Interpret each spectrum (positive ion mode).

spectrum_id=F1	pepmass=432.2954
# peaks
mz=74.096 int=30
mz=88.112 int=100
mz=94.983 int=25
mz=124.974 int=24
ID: Ion formula probably C22H42NO7+. This scan alone may not settle the call. Estimated probability 0.71. The spectrum may be mixed. It comes off at 263 s. Collision energy 30.
Fragment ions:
- 88.112: C5H14N+
- 74.096: C4H12N+

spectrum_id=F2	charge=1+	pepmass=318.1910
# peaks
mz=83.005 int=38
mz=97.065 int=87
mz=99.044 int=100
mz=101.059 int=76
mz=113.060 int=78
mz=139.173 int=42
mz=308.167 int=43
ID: Ion formula probably C15H28NO6+. Estimated probability 0.77. It comes off at 264 s. Collision energy 30.
Fragment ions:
- 113.060: C6H9O2+
- 101.059: C5H9O2+
- 99.044: C5H7O2+
- 97.065: C6H9O+

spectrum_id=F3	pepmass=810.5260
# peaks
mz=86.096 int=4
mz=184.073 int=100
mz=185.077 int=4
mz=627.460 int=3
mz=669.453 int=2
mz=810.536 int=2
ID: Likely formula C44H76NO10P ([M+H]+, ion C44H77NO10P+). Class: Glycerophospholipids. Estimated probability 0.89. It comes off at 264 s. Collision energy 30.
Chance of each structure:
- CCCCCCCCCCCCCCCC(=O)OCC(COP(=O)([O-])OCC[N+](C)(C)C)OC(=O)CCCC=CCC1C=CC(=O)C1=CC1OC1CCCCC as [M+H]+ (0.04)
- CCCCCC=CC=CC(=O)CCCCCCCC(=O)OC(COC(=O)CCCCCCCCc1oc(CCC)c(C)c1C)COP(=O)(O)OCC[N+](C)(C)C as [M+H]+ (0.03)
- CCC=CCC(O)C=CC=CCCCCCCCC(=O)OC(COC(=O)CCCCCCCCc1oc(CCC)c(C)c1C)COP(=O)(O)OCC[N+](C)(C)C as [M+H]+ (0.03)
- CCC=CCC(O)C=CC=CCCCCCCCC(=O)OCC(COP(=O)(O)OCC[N+](C)(C)C)OC(=O)CCCCCCCCc1oc(CCC)c(C)c1C as [M+H]+ (0.03)
- other (0.87)
Fragment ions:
- 810.536: C44H77NO10P+ precursor
- 184.073: C5H15NO4P+
- 86.096: C5H12N+

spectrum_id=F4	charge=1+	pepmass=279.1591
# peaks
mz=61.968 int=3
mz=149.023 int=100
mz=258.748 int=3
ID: Ion formula probably C16H23O4+. Estimated probability 0.89. It comes off at 263 s. Collision energy 30.
Chance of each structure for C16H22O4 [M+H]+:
- Dibutyl phthalate, CCCCOC(=O)c1ccccc1C(=O)OCCCC (0.26)
- Diisobutyl phthalate, CC(C)COC(=O)c1ccccc1C(=O)OCC(C)C (0.05)
- Octyl hydrogen phthalate, CCCCCCCCOC(=O)c1ccccc1C(=O)O (0.05)
- other (0.64)
Fragment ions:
- 149.023: C8H5O3+ (loss of C8H18O)

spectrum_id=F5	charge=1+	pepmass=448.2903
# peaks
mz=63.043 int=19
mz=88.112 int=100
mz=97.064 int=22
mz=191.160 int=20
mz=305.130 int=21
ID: Fragments with one fitting formula: 97.064 C6H9O+, 88.112 C5H14N+. Formula: undetermined. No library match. The spectrum may be mixed. It comes off at 261 s. Collision energy 30.

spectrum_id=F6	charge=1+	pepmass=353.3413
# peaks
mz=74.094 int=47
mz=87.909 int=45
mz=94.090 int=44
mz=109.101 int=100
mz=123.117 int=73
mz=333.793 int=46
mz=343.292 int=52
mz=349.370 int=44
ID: Composition C23H45O2+; not identified further. This scan alone may not settle the call. Much of the strong signal is not assigned to this ion. The spectrum may be mixed. It comes off at 263 s. Collision energy 30.

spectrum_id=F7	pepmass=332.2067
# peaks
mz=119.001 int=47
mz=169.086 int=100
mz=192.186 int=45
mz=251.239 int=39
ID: Ion formula probably C16H30NO6+. This scan alone may not settle the call. Estimated probability 0.88. It comes off at 262 s. Collision energy 30.
Fragment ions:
- 169.086: C9H13O3+ (loss of C7H17NO3)

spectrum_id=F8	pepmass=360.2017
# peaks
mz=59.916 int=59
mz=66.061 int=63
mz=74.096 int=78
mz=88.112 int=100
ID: Ion formula probably C17H30NO7+. This ion alone may not settle the call. Estimated probability 0.85. The spectrum may be mixed. It comes off at 262 s. Collision energy 30.
Fragment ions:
- 88.112: C5H14N+
- 74.096: C4H12N+

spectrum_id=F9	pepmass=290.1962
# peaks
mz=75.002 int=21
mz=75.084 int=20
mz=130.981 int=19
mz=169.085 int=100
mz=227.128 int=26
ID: Ion formula probably C14H28NO5+. This scan alone may not settle the call. Much of the strong signal is not assigned to this ion. The spectrum may be mixed. It comes off at 261 s. Collision energy 30.

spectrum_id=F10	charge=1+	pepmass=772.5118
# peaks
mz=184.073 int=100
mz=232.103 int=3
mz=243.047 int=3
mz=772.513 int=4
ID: Probably PS 35:3, C41H74NO10P, as [M+H]+. Estimated probability 0.72. It comes off at 263 s. Collision energy 30.
Fragment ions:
- 772.513: C41H75NO10P+ precursor
- 184.073: C5H15NO4P+

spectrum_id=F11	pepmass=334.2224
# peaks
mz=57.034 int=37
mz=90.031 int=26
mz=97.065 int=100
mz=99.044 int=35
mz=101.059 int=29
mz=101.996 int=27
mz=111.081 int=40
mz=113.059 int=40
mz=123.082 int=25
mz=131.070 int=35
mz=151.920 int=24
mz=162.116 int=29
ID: Composition C16H32NO6+; not identified further. This scan alone may not settle the call. Estimated probability 0.91. The spectrum may be mixed. It comes off at 261 s. Collision energy 30.
Chance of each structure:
- CCCCOC1C(C2COC(C)(C)O2)OC2OC(C)(C)OC21 as [M+NH4]+ (0.15)
- CNC1C(C)OC(OC2C(C)OC(OC)CC2OC)CC1OC as [M+H]+ (0.05)
- other (0.80)
Fragment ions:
- 131.070: C6H11O3+
- 113.059: C6H9O2+
- 111.081: C7H11O+
- 101.059: C5H9O2+
- 99.044: C5H7O2+
- 97.065: C6H9O+
- 57.034: C3H5O+

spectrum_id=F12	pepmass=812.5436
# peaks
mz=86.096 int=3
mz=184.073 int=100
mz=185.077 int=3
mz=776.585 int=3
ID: Ion formula probably C44H79NO10P+. Estimated probability 0.70. It comes off at 263 s. Collision energy 30.
Fragment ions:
- 184.073: C5H15NO4P+

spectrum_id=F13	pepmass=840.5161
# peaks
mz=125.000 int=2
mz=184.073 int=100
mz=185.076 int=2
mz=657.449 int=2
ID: Ion formula probably C46H76NNaO9P+. Class: Glycerophospholipids. This ion alone may not settle the call. Estimated probability 0.85. The spectrum may be mixed. It comes off at 260 s. Collision energy 30.

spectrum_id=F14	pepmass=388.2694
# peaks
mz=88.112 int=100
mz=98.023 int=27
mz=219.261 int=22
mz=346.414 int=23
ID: Ion formula probably C20H38NO6+. This scan alone may not settle the call. Estimated probability 0.89. The spectrum may be mixed. It comes off at 262 s. Collision energy 30.
Fragment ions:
- 98.023: C4H4NO2+
- 88.112: C5H14N+

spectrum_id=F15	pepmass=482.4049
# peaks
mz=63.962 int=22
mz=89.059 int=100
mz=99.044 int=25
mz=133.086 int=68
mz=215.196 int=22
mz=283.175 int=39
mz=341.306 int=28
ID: Likely formula C25H52O7 ([M+NH4]+, ion C25H56NO7+). Estimated probability 0.80. The spectrum may be mixed. It comes off at 261 s. Collision energy 30.
Chance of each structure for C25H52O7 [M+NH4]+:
- CCCCCCCCCCCCCOCCOCCOCCOCCOCCOCCO (0.30)
- CCCCCCCCCCCC(C)OCCOCCOCCOCCOCCOCCO (in silico) (0.06)
- other (0.64)
Fragment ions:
- 283.175: C12H27O7+ (loss of C13H29N)
- 99.044: C5H7O2+

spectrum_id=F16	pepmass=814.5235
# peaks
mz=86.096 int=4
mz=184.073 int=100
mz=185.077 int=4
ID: Ion formula probably C43H77NO11P+. Class: Glycerophospholipids. Estimated probability 0.68. The spectrum may be mixed. It comes off at 264 s. Collision energy 30.
Fragment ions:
- 184.073: C5H15NO4P+

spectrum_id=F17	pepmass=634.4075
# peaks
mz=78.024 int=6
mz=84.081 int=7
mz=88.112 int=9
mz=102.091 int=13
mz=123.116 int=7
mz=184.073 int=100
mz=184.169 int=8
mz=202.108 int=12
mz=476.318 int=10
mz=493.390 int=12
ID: Ion formula probably C32H61NO9P+. Estimated probability 0.81. The spectrum may be mixed. It comes off at 261 s. Collision energy 30.
Fragment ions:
- 184.169: C11H22NO+
- 184.073: C5H15NO4P+
- 123.116: C9H15+
- 102.091: C5H12NO+
- 88.112: C5H14N+
- 84.081: C5H10N+

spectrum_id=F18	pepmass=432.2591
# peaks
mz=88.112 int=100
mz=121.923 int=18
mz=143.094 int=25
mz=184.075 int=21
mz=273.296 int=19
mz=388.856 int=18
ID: Fragments with one fitting formula: 88.112 C5H14N+. Formula: undetermined. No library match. The spectrum may be mixed. It comes off at 262 s. Collision energy 30.

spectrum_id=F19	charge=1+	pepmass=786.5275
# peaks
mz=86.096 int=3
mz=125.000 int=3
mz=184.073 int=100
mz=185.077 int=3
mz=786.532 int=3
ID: Ion formula probably C42H77NO10P+. Class: Glycerophospholipids. Estimated probability 0.79. It comes off at 263 s. Collision energy 30.
Fragment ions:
- 786.532: C42H77NO10P+ precursor
- 184.073: C5H15NO4P+

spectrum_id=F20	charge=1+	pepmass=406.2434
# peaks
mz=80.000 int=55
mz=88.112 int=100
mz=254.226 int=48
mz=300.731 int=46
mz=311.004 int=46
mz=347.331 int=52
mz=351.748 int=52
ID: Ion formula probably C19H36NO8+. This scan alone may not settle the call. Much of the strong signal is not assigned to this ion. It comes off at 263 s. Collision energy 30.

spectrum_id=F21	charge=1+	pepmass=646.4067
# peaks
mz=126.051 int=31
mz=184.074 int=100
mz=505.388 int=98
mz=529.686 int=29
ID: Ion formula probably C33H61NO9P+. This scan alone may not settle the call. Estimated probability 0.88. It comes off at 264 s. Collision energy 30.
Fragment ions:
- 505.388: C31H53O5+ (loss of C2H8NO4P)
- 184.074: C5H15NO4P+

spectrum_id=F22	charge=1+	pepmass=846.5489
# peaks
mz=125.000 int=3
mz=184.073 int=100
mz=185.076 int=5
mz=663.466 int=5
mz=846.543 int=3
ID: Ion formula probably C44H81NO12P+. Estimated probability 0.81. It comes off at 262 s. Collision energy 30.
Fragment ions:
- 846.543: C44H81NO12P+ precursor
- 184.073: C5H15NO4P+

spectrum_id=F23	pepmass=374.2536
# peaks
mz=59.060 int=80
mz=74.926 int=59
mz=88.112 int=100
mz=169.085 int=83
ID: Ion formula probably C19H36NO6+. This scan alone may not settle the call. Estimated probability 0.87. The spectrum may be mixed. It comes off at 261 s. Collision energy 30.
Fragment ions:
- 169.085: C9H13O3+
- 88.112: C5H14N+

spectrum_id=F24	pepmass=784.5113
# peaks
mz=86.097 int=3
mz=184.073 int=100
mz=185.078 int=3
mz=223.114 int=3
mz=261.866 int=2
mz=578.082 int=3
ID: Tentatively the lipid PC 34:5;O2 (C42H74NO10P, [M+H]+). Estimated probability 0.62. It comes off at 264 s. Collision energy 30.
Fragment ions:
- 184.073: C5H15NO4P+

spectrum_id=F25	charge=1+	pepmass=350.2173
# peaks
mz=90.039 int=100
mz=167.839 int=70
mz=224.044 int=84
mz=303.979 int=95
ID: Ion formula probably C16H32NO7+. This ion alone may not settle the call. Much of the strong signal is not assigned to this ion. It comes off at 263 s. Collision energy 30.

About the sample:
Mass spectrometer: Thermo Orbitrap ID-X Tribrid
Study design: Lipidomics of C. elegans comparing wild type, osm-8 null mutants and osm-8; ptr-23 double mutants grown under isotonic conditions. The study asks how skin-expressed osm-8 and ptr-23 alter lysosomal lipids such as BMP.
Method: positive mode lipidomics, C18
Run type: pooled QC
Run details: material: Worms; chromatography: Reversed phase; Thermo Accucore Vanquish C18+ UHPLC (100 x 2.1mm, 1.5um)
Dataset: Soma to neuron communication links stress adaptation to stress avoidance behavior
